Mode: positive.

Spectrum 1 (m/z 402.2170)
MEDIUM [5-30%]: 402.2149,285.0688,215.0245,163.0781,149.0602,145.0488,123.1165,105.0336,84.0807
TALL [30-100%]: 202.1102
Composition C19H32NO8+; not identified further. A better scan would help confirm this. Some main peaks are unassigned, so the spectrum may be mixed. Retention 140 s.

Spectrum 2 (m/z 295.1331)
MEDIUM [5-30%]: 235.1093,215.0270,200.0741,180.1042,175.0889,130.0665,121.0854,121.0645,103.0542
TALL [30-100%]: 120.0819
Tentative formulas, best first: C11H23N2O5S+, score 0.15. Retention 162 s.

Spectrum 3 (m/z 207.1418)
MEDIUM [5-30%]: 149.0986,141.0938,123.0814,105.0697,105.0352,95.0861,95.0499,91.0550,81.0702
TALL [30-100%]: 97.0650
Tentative formulas, best first: C10H23O2S+, score 0.14. Retention 186 s.

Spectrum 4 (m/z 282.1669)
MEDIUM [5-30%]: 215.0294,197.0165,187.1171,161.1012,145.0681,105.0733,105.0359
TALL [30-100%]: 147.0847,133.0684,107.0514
Ion formula probably C15H24NO4+. Some main peaks are unassigned, so the spectrum may be mixed. Retention 238 s.

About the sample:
Organism or sample type: Homo sapiens
Mass spectrometer: maXis
Preparation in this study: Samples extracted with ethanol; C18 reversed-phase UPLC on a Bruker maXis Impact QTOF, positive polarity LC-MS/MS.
Material: feces
Method: C18 RP-UPLC maXis Impact positive mode
Clinical group: healthy late preterm infant
MassIVE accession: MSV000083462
